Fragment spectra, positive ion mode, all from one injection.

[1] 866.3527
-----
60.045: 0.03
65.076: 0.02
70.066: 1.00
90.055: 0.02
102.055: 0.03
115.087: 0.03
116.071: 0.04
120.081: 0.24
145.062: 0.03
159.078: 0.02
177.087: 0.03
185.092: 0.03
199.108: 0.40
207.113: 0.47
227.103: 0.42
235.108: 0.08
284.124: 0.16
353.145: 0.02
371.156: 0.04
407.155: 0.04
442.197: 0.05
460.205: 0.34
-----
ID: Best ion formula, uncertain: C36H52N9O16+. (p = 0.89). Eluted at 139 s.
Possible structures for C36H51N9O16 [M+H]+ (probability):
- CC(NC(=O)C(CO)NC(=O)CNC(=O)C(CCC(=O)O)NC(=O)C1CCCN1C(=O)C(CC(=O)O)NC(=O)CNC(=O)C(Cc1ccccc1)NC(=O)C(N)CO)C(=O)O (in silico), p=0.16
- other, p=0.84
Peak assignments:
- m/z 284.124 C12H18N3O5+
- m/z 235.108 C12H15N2O3+
- m/z 227.103 C10H15N2O4+
- m/z 207.113 C11H15N2O2+
- m/z 199.108 C9H15N2O3+
- m/z 120.081 C8H10N+
- m/z 116.071 C5H10NO2+
- m/z 70.066 C4H8N+

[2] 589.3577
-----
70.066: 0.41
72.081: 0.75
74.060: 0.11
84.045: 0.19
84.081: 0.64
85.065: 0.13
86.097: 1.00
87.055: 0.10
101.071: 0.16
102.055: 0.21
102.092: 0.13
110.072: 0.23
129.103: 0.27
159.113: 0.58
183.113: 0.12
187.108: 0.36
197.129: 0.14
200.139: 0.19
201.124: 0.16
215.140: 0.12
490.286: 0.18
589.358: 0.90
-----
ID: Small ions: 159.113 C7H15N2O2+, 110.072 C5H8N3+, 102.092 C5H12NO+, 102.055 C4H8NO2+, 101.071 C4H9N2O+, 87.055 C3H7N2O+, 86.097 C5H12N+, 85.065 C5H9O+, 84.081 C5H10N+, 84.045 C4H6NO+, 74.060 C3H8NO+, 72.081 C4H10N+, 70.066 C4H8N+. No formula scored well. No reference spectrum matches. Eluted at 134 s.

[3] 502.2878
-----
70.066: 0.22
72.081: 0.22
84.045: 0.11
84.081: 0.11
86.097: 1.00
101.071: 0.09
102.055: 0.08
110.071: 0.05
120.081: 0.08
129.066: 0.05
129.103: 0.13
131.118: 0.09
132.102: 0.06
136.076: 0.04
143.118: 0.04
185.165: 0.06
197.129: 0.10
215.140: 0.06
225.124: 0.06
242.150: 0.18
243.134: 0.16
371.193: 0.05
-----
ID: Best ion formula, uncertain: C22H40N5O8+. (p = 0.68). Eluted at 142 s.
Peak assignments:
- m/z 371.193 C16H27N4O6+ loss of C6H13NO2
- m/z 243.134 C11H19N2O4+
- m/z 242.150 C11H20N3O3+
- m/z 225.124 C11H17N2O3+
- m/z 215.140 C10H19N2O3+
- m/z 197.129 C10H17N2O2+
- m/z 185.165 C10H21N2O+
- m/z 136.076 C8H10NO+
- m/z 132.102 C6H14NO2+
- m/z 131.118 C6H15N2O+
- m/z 129.066 C5H9N2O2+
- m/z 120.081 C8H10N+
- m/z 110.071 C5H8N3+
- m/z 102.055 C4H8NO2+
- m/z 101.071 C4H9N2O+
- m/z 86.097 C5H12N+
- m/z 84.081 C5H10N+
- m/z 84.045 C4H6NO+
- m/z 72.081 C4H10N+
- m/z 70.066 C4H8N+

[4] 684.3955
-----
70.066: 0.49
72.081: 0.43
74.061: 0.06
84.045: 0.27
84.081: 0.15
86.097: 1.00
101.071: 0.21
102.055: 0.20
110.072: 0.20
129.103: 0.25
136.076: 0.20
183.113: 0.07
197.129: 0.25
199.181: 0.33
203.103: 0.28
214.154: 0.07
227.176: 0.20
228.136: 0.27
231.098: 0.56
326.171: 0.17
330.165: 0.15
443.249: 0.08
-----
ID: Small ions: 136.076 C8H10NO+, 110.072 C5H8N3+, 102.055 C4H8NO2+, 101.071 C4H9N2O+, 86.097 C5H12N+, 84.081 C5H10N+, 84.045 C4H6NO+, 74.061 C3H8NO+, 72.081 C4H10N+, 70.066 C4H8N+. No formula scored well. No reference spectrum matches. Eluted at 141 s.

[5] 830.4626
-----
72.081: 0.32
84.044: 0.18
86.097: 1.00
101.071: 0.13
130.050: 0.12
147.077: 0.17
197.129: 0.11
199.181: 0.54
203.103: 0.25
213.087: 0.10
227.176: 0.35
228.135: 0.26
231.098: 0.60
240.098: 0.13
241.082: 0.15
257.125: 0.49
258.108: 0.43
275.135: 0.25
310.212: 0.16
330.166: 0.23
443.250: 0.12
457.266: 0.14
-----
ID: Best ion formula, uncertain: C36H64N9O13+. (p = 0.64). Eluted at 140 s.
Peak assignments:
- m/z 330.166 C14H24N3O6+
- m/z 310.212 C16H28N3O3+
- m/z 275.135 C10H19N4O5+
- m/z 258.108 C10H16N3O5+
- m/z 257.125 C10H17N4O4+
- m/z 241.082 C10H13N2O5+
- m/z 240.098 C10H14N3O4+
- m/z 231.098 C9H15N2O5+
- m/z 228.135 C10H18N3O3+
- m/z 227.176 C12H23N2O2+
- m/z 213.087 C9H13N2O4+
- m/z 203.103 C8H15N2O4+
- m/z 199.181 C11H23N2O+
- m/z 197.129 C10H17N2O2+
- m/z 147.077 C5H11N2O3+
- m/z 130.050 C5H8NO3+
- m/z 101.071 C4H9N2O+
- m/z 86.097 C5H12N+
- m/z 84.044 C4H6NO+
- m/z 72.081 C4H10N+

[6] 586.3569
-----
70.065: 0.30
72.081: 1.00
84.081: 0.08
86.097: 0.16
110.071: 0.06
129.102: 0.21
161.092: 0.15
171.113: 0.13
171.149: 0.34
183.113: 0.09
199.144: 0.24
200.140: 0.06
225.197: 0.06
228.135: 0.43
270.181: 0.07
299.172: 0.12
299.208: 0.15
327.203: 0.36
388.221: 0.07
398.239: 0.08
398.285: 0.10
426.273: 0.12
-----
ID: Likely formula C26H47N7O8 ([M+H]+, ion C26H48N7O8+). (p = 0.71). Eluted at 131 s.
Peak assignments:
- m/z 426.273 C20H36N5O5+ loss of C6H12N2O3
- m/z 398.239 C18H32N5O5+ loss of C8H16N2O3
- m/z 299.208 C14H27N4O3+
- m/z 270.181 C13H24N3O3+
- m/z 228.135 C10H18N3O3+
- m/z 225.197 C13H25N2O+
- m/z 200.140 C9H18N3O2+
- m/z 199.144 C10H19N2O2+
- m/z 183.113 C9H15N2O2+
- m/z 171.149 C9H19N2O+
- m/z 171.113 C8H15N2O2+
- m/z 161.092 C6H13N2O3+
- m/z 110.071 C5H8N3+
- m/z 86.097 C5H12N+
- m/z 84.081 C5H10N+
- m/z 72.081 C4H10N+
- m/z 70.065 C4H8N+

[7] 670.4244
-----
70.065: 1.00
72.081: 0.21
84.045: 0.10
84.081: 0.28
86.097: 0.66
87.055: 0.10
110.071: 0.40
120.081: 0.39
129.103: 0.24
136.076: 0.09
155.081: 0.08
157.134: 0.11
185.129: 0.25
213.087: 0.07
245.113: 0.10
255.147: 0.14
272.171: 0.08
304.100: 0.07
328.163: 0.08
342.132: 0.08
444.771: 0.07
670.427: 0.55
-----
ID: Best ion formula, uncertain: C30H56N9O8+. This scan alone may not settle the call. (p = 0.74). Eluted at 136 s.
Peak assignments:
- m/z 670.427 C30H56N9O8+ (precursor)
- m/z 342.132 C15H16N7O3+
- m/z 304.100 C8H14N7O6+
- m/z 255.147 C13H21NO4+•
- m/z 213.087 C9H13N2O4+
- m/z 185.129 C9H17N2O2+
- m/z 157.134 C8H17N2O+
- m/z 155.081 C7H11N2O2+
- m/z 136.076 C8H10NO+
- m/z 120.081 C8H10N+
- m/z 110.071 C5H8N3+
- m/z 87.055 C3H7N2O+
- m/z 86.097 C5H12N+
- m/z 84.081 C5H10N+
- m/z 84.045 C4H6NO+
- m/z 72.081 C4H10N+
- m/z 70.065 C4H8N+

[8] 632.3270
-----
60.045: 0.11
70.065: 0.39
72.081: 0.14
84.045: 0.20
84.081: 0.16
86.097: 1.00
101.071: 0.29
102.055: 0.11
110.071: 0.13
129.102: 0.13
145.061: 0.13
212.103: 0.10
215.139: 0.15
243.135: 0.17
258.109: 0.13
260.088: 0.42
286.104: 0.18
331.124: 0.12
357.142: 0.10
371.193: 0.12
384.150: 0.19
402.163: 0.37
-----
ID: Likely formula C26H45N7O11 ([M+H]+, ion C26H46N7O11+). (p = 0.75). Eluted at 139 s.
Peak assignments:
- m/z 402.163 C15H24N5O8+
- m/z 286.104 C11H16N3O6+
- m/z 260.088 C9H14N3O6+
- m/z 258.109 C10H16N3O5+
- m/z 243.135 C11H19N2O4+
- m/z 215.139 C10H19N2O3+
- m/z 212.103 C9H14N3O3+
- m/z 145.061 C5H9N2O3+
- m/z 110.071 C5H8N3+
- m/z 102.055 C4H8NO2+
- m/z 101.071 C4H9N2O+
- m/z 86.097 C5H12N+
- m/z 84.081 C5H10N+
- m/z 84.045 C4H6NO+
- m/z 72.081 C4H10N+
- m/z 70.065 C4H8N+
- m/z 60.045 C2H6NO+

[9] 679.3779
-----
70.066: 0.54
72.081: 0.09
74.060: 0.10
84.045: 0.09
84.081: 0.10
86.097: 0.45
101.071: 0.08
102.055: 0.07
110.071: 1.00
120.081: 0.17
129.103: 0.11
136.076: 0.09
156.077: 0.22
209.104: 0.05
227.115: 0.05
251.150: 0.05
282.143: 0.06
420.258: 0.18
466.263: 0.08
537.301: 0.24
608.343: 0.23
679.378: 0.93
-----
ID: Small ions: 156.077 C6H10N3O2+, 136.076 C8H10NO+, 120.081 C8H10N+, 110.071 C5H8N3+, 102.055 C4H8NO2+, 101.071 C4H9N2O+, 86.097 C5H12N+, 84.081 C5H10N+, 84.045 C4H6NO+, 74.060 C3H8NO+, 72.081 C4H10N+, 70.066 C4H8N+. No formula scored well. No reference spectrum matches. Eluted at 137 s.

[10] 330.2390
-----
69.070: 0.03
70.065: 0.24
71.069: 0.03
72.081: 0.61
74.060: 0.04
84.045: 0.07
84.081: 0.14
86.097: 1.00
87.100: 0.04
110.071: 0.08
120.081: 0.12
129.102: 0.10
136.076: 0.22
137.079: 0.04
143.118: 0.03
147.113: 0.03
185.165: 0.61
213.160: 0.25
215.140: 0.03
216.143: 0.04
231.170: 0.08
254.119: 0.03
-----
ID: Likely formula C16H31N3O4 ([M+H]+, ion C16H32N3O4+). (p = 0.99). Eluted at 141 s.
Possible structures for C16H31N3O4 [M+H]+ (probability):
- Leu-Val-Val, CC(C)CC(N)C(=O)NC(C(=O)NC(C(=O)O)C(C)C)C(C)C, p=0.11
- Ile-Val-Val, CCC(C)C(N)C(=O)NC(C(=O)NC(C(=O)O)C(C)C)C(C)C, p=0.05
- Val-Ile-Val, CCC(C)C(NC(=O)C(N)C(C)C)C(=O)NC(C(=O)O)C(C)C, p=0.05
- Val-Leu-Val, CC(C)CC(NC(=O)C(N)C(C)C)C(=O)NC(C(=O)O)C(C)C, p=0.03
- other, p=0.76
Peak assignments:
- m/z 231.170 C11H23N2O3+ loss of C5H9NO
- m/z 213.160 C11H21N2O2+ loss of C5H11NO2
- m/z 185.165 C10H21N2O+ loss of C6H11NO3
- m/z 136.076 C8H10NO+ loss of C8H22N2O3
- m/z 120.081 C8H10N+
- m/z 110.071 C5H8N3+
- m/z 86.097 C5H12N+
- m/z 84.081 C5H10N+
- m/z 84.045 C4H6NO+
- m/z 74.060 C3H8NO+
- m/z 72.081 C4H10N+
- m/z 70.065 C4H8N+

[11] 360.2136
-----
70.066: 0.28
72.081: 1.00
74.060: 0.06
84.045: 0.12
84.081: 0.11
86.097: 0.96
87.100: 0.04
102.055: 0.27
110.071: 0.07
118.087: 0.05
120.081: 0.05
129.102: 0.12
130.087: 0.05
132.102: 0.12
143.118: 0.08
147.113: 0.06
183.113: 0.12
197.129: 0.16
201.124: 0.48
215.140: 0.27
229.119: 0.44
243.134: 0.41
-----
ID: Likely formula C16H29N3O6 ([M+H]+, ion C16H30N3O6+). (p = 0.99). Eluted at 137 s.
Possible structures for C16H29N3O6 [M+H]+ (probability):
- Val-Glu-Ile, CCC(C)C(NC(=O)C(CCC(=O)O)NC(=O)C(N)C(C)C)C(=O)O, p=0.07
- Glu-Val-Ile, CCC(C)C(NC(=O)C(NC(=O)C(N)CCC(=O)O)C(C)C)C(=O)O, p=0.03
- other, p=0.90
Peak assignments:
- m/z 243.134 C11H19N2O4+ loss of C5H11NO2
- m/z 229.119 C10H17N2O4+ loss of C6H13NO2
- m/z 215.140 C10H19N2O3+ loss of C6H11NO3
- m/z 201.124 C9H17N2O3+ loss of C7H13NO3
- m/z 197.129 C10H17N2O2+ loss of C6H13NO4
- m/z 183.113 C9H15N2O2+ loss of C7H15NO4
- m/z 147.113 C6H15N2O2+
- m/z 143.118 C7H15N2O+
- m/z 132.102 C6H14NO2+
- m/z 130.087 C6H12NO2+
- m/z 120.081 C8H10N+
- m/z 118.087 C5H12NO2+
- m/z 110.071 C5H8N3+
- m/z 102.055 C4H8NO2+
- m/z 86.097 C5H12N+
- m/z 84.081 C5H10N+
- m/z 84.045 C4H6NO+
- m/z 74.060 C3H8NO+
- m/z 72.081 C4H10N+
- m/z 70.066 C4H8N+

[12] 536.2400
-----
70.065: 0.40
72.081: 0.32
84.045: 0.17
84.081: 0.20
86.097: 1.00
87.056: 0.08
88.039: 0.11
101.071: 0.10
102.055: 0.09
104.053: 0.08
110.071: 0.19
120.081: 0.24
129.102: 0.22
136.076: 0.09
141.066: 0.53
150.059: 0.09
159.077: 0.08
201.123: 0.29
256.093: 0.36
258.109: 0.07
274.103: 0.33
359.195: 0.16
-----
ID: Likely formula C21H37N5O9S ([M+H]+, ion C21H38N5O9S+). (p = 0.82). Eluted at 135 s.
Possible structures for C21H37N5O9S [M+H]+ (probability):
- CCC(C)C(NC(=O)C(CC(=O)O)NC(=O)C(NC(=O)CN)C(C)O)C(=O)NC(CCSC)C(=O)O (in silico), p=0.16
- other, p=0.84
Peak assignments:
- m/z 274.103 C10H16N3O6+
- m/z 258.109 C10H16N3O5+
- m/z 256.093 C10H14N3O5+
- m/z 201.123 C9H17N2O3+
- m/z 159.077 C6H11N2O3+
- m/z 150.059 C5H12NO2S+
- m/z 141.066 C6H9N2O2+
- m/z 136.076 C8H10NO+
- m/z 120.081 C8H10N+
- m/z 110.071 C5H8N3+
- m/z 104.053 C4H10NS+
- m/z 102.055 C4H8NO2+
- m/z 101.071 C4H9N2O+
- m/z 88.039 C3H6NO2+
- m/z 87.056 C3H7N2O+
- m/z 86.097 C5H12N+
- m/z 84.081 C5H10N+
- m/z 84.045 C4H6NO+
- m/z 72.081 C4H10N+
- m/z 70.065 C4H8N+

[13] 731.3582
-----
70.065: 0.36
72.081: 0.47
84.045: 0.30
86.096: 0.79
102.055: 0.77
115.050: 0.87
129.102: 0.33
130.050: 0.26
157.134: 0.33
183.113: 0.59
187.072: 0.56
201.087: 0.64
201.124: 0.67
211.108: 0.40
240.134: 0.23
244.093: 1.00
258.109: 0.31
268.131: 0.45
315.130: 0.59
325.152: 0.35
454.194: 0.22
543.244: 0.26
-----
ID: Likely formula C30H50N8O13 ([M+H]+, ion C30H51N8O13+). Likely class: Polypeptides. (p = 0.84). Eluted at 132 s.
Peak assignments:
- m/z 244.093 C9H14N3O5+
- m/z 240.134 C11H18N3O3+
- m/z 211.108 C10H15N2O3+
- m/z 201.124 C9H17N2O3+
- m/z 201.087 C8H13N2O4+
- m/z 187.072 C7H11N2O4+
- m/z 183.113 C9H15N2O2+
- m/z 157.134 C8H17N2O+
- m/z 130.050 C5H8NO3+
- m/z 115.050 C4H7N2O2+
- m/z 102.055 C4H8NO2+
- m/z 86.096 C5H12N+
- m/z 84.045 C4H6NO+
- m/z 72.081 C4H10N+
- m/z 70.065 C4H8N+

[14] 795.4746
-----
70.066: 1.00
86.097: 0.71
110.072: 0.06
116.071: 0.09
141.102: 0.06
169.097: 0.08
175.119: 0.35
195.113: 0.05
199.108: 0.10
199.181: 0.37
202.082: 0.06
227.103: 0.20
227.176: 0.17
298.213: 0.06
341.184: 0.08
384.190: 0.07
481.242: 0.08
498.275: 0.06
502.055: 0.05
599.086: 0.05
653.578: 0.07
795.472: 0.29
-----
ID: Small ions: 169.097 C8H13N2O2+, 116.071 C5H10NO2+, 110.072 C5H8N3+, 86.097 C5H12N+, 70.066 C4H8N+. No formula scored well. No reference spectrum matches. Eluted at 135 s.

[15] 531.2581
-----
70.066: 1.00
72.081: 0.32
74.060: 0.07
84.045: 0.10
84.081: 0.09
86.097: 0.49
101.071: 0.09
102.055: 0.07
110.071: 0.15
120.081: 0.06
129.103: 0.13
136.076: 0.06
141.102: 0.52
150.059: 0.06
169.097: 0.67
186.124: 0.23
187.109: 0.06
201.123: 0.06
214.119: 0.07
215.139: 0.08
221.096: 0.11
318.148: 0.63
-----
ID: Best ion formula, uncertain: C22H39N6O7S+. (p = 0.70). Eluted at 138 s.
Possible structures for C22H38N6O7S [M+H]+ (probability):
- CSCCC(NC(=O)C(C)NC(=O)C1CCCN1C(=O)C(NC(=O)C(N)CC(N)=O)C(C)C)C(=O)O (in silico), p=0.17
- other, p=0.83
Peak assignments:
- m/z 215.139 C10H19N2O3+
- m/z 214.119 C9H16N3O3+
- m/z 201.123 C9H17N2O3+
- m/z 186.124 C8H16N3O2+
- m/z 169.097 C8H13N2O2+
- m/z 150.059 C5H12NO2S+
- m/z 141.102 C7H13N2O+
- m/z 136.076 C8H10NO+
- m/z 120.081 C8H10N+
- m/z 110.071 C5H8N3+
- m/z 102.055 C4H8NO2+
- m/z 101.071 C4H9N2O+
- m/z 86.097 C5H12N+
- m/z 84.081 C5H10N+
- m/z 84.045 C4H6NO+
- m/z 74.060 C3H8NO+
- m/z 72.081 C4H10N+
- m/z 70.066 C4H8N+

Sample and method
Species: Mus musculus
Instrument: Q Exactive
Extract: methanol-water (1:1)
Material: ileum
Method: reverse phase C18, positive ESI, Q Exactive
Study: ABX 3D Mouse Plates 1-16
